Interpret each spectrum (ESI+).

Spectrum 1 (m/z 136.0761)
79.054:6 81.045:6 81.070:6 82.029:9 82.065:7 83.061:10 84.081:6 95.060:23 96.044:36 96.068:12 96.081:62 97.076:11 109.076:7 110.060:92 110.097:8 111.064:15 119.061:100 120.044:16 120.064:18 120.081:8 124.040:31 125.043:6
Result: Tentative composition C8H10NO+. Much of the strong signal is not assigned to this ion. Retention 1.3 min.

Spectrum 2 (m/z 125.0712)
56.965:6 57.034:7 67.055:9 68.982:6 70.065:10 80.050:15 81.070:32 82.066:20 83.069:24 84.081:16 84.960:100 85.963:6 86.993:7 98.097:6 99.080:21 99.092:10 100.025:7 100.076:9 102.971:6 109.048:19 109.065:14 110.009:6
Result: Ion formula C6H9N2O+; adduct and structure open. This scan alone may not settle the call. Much of the strong signal is not assigned to this ion. Retention 1.1 min.

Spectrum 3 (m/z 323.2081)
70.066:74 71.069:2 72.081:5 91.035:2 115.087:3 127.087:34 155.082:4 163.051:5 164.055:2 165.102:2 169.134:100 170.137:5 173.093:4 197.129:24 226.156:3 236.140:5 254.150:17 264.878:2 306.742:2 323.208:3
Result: C16H27N4O3+; most likely C16H26N4O3 as [M+H]+. No structure assigned. Retention 1.3 min.
Fragment ions: 70.066: C4H8N+ | 72.081: C4H10N+ | 127.087: C6H11N2O+ (loss of C10H16N2O2) | 163.051: C8H7N2O2+ (loss of C8H20N2O) | 169.134: C9H17N2O+ (loss of C7H10N2O2) | 197.129: C10H17N2O2+ (loss of C6H10N2O) | 236.140: C12H18N3O2+ (loss of C4H9NO) | 254.150: C12H20N3O3+ (loss of C4H7N) | 323.208: C16H27N4O3+ precursor

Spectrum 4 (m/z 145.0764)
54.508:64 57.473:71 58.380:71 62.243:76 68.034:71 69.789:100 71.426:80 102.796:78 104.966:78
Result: Tentative composition C9H9N2+. This scan alone may not settle the call. Much of the strong signal is not assigned to this ion. Retention 1.1 min.

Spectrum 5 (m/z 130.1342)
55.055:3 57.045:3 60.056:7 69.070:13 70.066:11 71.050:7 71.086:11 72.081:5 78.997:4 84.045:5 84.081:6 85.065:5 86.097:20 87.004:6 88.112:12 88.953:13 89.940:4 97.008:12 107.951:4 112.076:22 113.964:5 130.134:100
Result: C6H16N3+; most likely C6H15N3 as [M+H]+. No structure assigned. Retention 1.2 min.

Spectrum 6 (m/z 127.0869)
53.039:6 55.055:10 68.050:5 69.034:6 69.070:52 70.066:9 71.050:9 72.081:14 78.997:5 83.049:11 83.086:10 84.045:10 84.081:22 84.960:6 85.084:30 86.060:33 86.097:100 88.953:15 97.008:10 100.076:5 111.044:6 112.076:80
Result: Tentative composition C6H11N2O+. Retention 1.2 min.

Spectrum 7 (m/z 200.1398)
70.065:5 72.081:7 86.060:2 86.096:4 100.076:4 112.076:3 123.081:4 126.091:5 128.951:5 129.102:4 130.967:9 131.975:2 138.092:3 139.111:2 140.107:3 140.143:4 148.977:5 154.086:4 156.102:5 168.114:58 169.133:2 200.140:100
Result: Tentative composition C9H18N3O2+. This ion alone may not settle the call. Retention 1.1 min.
Fragment ions: 70.065: C4H8N+ (loss of C5H10N2O2) | 72.081: C4H10N+ (loss of C5H8N2O2) | 86.060: C4H8NO+ (loss of C5H10N2O) | 86.096: C5H12N+ (loss of C4H6N2O2) | 100.076: C5H10NO+ (loss of C4H8N2O) | 112.076: C6H10NO+ (loss of C3H8N2O) | 123.081: C8H11O+ (loss of CH7N3O) | 126.091: C7H12NO+ (loss of C2H6N2O) | 129.102: C6H13N2O+ (loss of C3H5NO) | 138.092: C8H12NO+ (loss of CH6N2O) | 140.107: C8H14NO+ (loss of CH4N2O) | 154.086: C8H12NO2+ (loss of CH6N2) | 156.102: C8H14NO2+ (loss of CH4N2) | 168.114: C8H14N3O+ (loss of CH4O) | 200.140: C9H18N3O2+ precursor

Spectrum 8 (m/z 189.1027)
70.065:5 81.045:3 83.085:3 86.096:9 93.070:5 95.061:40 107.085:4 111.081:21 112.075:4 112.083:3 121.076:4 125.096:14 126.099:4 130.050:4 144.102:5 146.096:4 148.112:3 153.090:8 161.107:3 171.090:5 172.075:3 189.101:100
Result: Tentative composition C11H13N2O+. This scan alone may not settle the call. Retention 1.2 min.
Fragment ions: 70.065: C4H8N+ (loss of C7H5NO) | 81.045: C4H5N2+ (loss of C7H8O) | 93.070: C7H9+ (loss of C4H4N2O) | 95.061: C5H7N2+ (loss of C6H6O) | 107.085: C8H11+ (loss of C3H2N2O) | 111.081: C7H11O+ (loss of C4H2N2) | 112.075: C6H10NO+ (loss of C5H3N) | 121.076: C7H9N2+ (loss of C4H4O) | 146.096: C10H12N+ (loss of HNCO) | 172.075: C11H10NO+ (loss of NH3) | 189.101: C11H13N2O+ precursor

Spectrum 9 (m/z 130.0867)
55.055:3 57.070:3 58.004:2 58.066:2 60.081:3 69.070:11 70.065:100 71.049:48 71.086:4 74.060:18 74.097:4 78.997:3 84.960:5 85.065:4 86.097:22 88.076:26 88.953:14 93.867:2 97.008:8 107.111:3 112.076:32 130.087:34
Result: C6H12NO2+; most likely C6H11NO2 as [M+H]+. No structure assigned. Retention 1.1 min.
Fragment ions: 69.070: C5H9+ (loss of CH3NO2) | 70.065: C4H8N+ (loss of C2H4O2) | 71.049: C4H7O+ (loss of C2H5NO) | 74.060: C3H8NO+ (loss of C3H4O) | 86.097: C5H12N+ (loss of CO2) | 88.076: C4H10NO+ (loss of C2H2O) | 112.076: C6H10NO+ (loss of H2O) | 130.087: C6H12NO2+ precursor

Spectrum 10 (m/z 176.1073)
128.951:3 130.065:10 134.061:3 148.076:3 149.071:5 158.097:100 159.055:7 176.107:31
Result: C11H14NO+; most likely C11H13NO as [M+H]+. No structure assigned. Retention 1.3 min.
Fragment ions: 130.065: C9H8N+ (loss of C2H6O) | 158.097: C11H12N+ (loss of H2O) | 176.107: C11H14NO+ precursor

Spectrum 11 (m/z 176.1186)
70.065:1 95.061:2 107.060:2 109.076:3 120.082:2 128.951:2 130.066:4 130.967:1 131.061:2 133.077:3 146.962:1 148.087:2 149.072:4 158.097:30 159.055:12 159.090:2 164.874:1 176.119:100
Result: Ion formula C10H14N3+; adduct and structure open. This scan alone may not settle the call. Retention 1.2 min.

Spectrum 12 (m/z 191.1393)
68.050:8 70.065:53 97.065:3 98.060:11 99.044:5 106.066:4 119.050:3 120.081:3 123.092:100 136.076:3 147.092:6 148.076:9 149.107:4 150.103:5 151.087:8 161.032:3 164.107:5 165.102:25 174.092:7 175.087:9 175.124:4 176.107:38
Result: Tentative composition C8H19N2O3+. This scan alone may not settle the call. Retention 1.3 min.
Fragment ions: 68.050: C4H6N+ (loss of C4H13NO3) | 70.065: C4H8N+ (loss of C4H11NO3) | 98.060: C5H8NO+ (loss of C3H11NO2) | 99.044: C5H7O2+ (loss of C3H12N2O) | 123.092: C7H11N2+ (loss of CH8O3)

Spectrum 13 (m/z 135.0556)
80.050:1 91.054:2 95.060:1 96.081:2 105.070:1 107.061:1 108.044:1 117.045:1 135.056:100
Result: Ion formula C7H7N2O+; adduct and structure open. Retention 1.2 min.
Fragment ions: 80.050: C5H6N+ (loss of C2HNO) | 107.061: C6H7N2+ (loss of CO) | 108.044: C6H6NO+ (loss of HCN) | 117.045: C7H5N2+ (loss of H2O) | 135.056: C7H7N2O+ precursor

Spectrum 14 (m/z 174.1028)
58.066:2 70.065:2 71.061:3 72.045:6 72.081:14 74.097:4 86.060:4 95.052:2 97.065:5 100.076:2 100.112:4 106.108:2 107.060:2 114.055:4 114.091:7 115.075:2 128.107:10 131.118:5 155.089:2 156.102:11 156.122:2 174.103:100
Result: Tentative composition C10H12N3+. This ion alone may not settle the call. Retention 1.1 min.

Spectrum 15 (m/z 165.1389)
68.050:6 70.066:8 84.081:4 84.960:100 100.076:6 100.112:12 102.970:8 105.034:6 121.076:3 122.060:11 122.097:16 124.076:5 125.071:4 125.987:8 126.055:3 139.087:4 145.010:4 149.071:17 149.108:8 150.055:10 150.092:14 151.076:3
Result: Ion formula C10H17N2+; adduct and structure open. This scan alone may not settle the call. Much of the strong signal is not assigned to this ion. Retention 1.1 min.

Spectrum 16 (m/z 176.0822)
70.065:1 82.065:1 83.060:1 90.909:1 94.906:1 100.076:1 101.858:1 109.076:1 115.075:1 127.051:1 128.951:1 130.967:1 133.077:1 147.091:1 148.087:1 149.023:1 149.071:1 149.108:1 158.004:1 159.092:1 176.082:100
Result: Tentative composition C9H10N3O+. Retention 1.1 min.

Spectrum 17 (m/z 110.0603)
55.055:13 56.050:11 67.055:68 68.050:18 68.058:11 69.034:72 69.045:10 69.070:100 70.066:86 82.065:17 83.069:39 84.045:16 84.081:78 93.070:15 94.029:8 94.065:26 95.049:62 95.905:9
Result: Ion formula C6H8NO+; adduct and structure open. Retention 1.3 min.

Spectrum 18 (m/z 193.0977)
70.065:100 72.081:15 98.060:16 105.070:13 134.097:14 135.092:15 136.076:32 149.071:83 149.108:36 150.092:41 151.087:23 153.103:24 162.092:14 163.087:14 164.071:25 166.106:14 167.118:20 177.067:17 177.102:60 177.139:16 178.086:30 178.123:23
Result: Tentative composition C10H13N2O2+. This scan alone may not settle the call. Retention 1.1 min.
Structure candidates, most likely first: O=C1C2CCCN2C(=O)C2=CCCN12 as [M+H]+ (in silico) 9% | Pelopurin A, O=C1C2CCCN2C(=O)C2(O)CCCN12 as [M+H-H2O]+ 3% | other 88%
Fragment ions: 70.065: C4H8N+ (loss of C6H5NO2) | 72.081: C4H10N+ (loss of C6H3NO2) | 98.060: C5H8NO+ (loss of C5H5NO) | 105.070: C8H9+ (loss of C2H4N2O2) | 134.097: C9H12N+ (loss of CHNO2) | 135.092: C8H11N2+ (loss of C2H2O2) | 136.076: C8H10NO+ (loss of C2H3NO) | 149.071: C8H9N2O+ (loss of C2H4O) | 149.108: C9H13N2+ (loss of CO2) | 150.092: C9H12NO+ (loss of HNCO) | 151.087: C8H11N2O+ (loss of C2H2O) | 163.087: C9H11N2O+ (loss of CH2O) | 164.071: C9H10NO2+ (loss of CH3N) | 177.067: C9H9N2O2+ (loss of CH4)

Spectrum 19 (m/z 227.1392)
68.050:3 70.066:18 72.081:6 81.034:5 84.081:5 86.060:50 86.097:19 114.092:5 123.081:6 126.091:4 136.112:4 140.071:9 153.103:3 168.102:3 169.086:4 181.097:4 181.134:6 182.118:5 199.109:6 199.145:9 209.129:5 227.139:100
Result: [M+H]+ of C11H18N2O3; a weak lead is cyclo(L-Leu-L-4-Hyp), CC(C)CC1NC(=O)C2CC(O)CN2C1=O or something close to it. Retention 1.3 min.
Structure candidates for C11H18N2O3 [M+H]+, most likely first: cyclo(L-Leu-L-4-Hyp), CC(C)CC1NC(=O)C2CC(O)CN2C1=O 19% | CC(C)CC1NC(=O)C2C(O)CCN2C1=O 9% | CCC(C)C1NC(=O)C2CC(O)CN2C1=O 4% | other 68%
Fragment ions: 68.050: C4H6N+ (loss of C7H13NO3) | 70.066: C4H8N+ (loss of C7H11NO3) | 72.081: C4H10N+ (loss of C7H9NO3) | 81.034: C5H5O+ (loss of C6H14N2O2) | 84.081: C5H10N+ (loss of C6H9NO3) | 86.060: C4H8NO+ (loss of C7H11NO2) | 86.097: C5H12N+ (loss of C6H7NO3) | 114.092: C6H12NO+ (loss of C5H7NO2) | 123.081: C8H11O+ (loss of C3H8N2O2) | 126.091: C7H12NO+ (loss of C4H7NO2) | 136.112: C9H14N+ (loss of C2H5NO3) | 140.071: C7H10NO2+ (loss of C4H9NO) | 153.103: C8H13N2O+ (loss of C3H6O2) | 168.102: C9H14NO2+ (loss of C2H5NO) | 169.086: C9H13O3+ (loss of C2H6N2) | 181.097: C9H13N2O2+ (loss of C2H6O) | 181.134: C10H17N2O+ (loss of CH2O2) | 182.118: C10H16NO2+ (loss of CH3NO) | 199.109: C9H15N2O3+ (loss of C2H4) | 199.145: C10H19N2O2+ (loss of CO) | 209.129: C11H17N2O2+ (loss of H2O) | 227.139: C11H19N2O3+ precursor

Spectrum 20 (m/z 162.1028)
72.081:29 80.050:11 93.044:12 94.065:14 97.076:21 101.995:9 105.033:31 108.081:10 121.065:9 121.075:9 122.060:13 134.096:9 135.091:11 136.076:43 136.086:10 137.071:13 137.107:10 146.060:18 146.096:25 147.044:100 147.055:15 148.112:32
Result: Ion formula C9H12N3+; adduct and structure open. This scan alone may not settle the call. Much of the strong signal is not assigned to this ion. Retention 1.2 min.

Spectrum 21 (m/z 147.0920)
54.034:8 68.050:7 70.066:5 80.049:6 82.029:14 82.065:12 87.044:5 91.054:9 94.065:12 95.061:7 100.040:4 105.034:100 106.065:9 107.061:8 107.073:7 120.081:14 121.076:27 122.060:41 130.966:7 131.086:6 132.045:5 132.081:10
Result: Tentative composition C9H11N2+. This scan alone may not settle the call. Much of the strong signal is not assigned to this ion. Retention 1.2 min.

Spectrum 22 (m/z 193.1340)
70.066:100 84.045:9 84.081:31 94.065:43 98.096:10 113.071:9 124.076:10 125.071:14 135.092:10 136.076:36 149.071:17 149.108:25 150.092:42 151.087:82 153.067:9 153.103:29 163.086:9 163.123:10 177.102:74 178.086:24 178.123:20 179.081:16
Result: Tentative composition C11H17N2O+. Retention 1.2 min.
Fragment ions: 70.066: C4H8N+ (loss of C7H9NO) | 84.045: C4H6NO+ (loss of C7H11N) | 84.081: C5H10N+ (loss of C6H7NO) | 94.065: C6H8N+ (loss of C5H9NO) | 98.096: C6H12N+ (loss of C5H5NO) | 113.071: C5H9N2O+ (loss of C6H8) | 124.076: C7H10NO+ (loss of C4H7N) | 125.071: C6H9N2O+ (loss of C5H8) | 135.092: C8H11N2+ (loss of C3H6O) | 136.076: C8H10NO+ (loss of C3H7N) | 149.071: C8H9N2O+ (loss of C3H8) | 149.108: C9H13N2+ (loss of C2H4O) | 150.092: C9H12NO+ (loss of C2H5N) | 151.087: C8H11N2O+ (loss of C3H6) | 153.103: C8H13N2O+ (loss of C3H4) | 163.086: C9H11N2O+ (loss of C2H6) | 163.123: C10H15N2+ (loss of CH2O) | 177.102: C10H13N2O+ (loss of CH4)

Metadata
Source: Homo sapiens
Instrument: Q Exactive
Study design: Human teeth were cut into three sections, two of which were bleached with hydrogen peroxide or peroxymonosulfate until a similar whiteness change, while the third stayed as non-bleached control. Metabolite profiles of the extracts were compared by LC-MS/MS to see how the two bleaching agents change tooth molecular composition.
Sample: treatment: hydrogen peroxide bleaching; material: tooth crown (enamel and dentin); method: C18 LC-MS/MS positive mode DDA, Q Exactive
Title: phase 3 300 human teeth samples
Tags: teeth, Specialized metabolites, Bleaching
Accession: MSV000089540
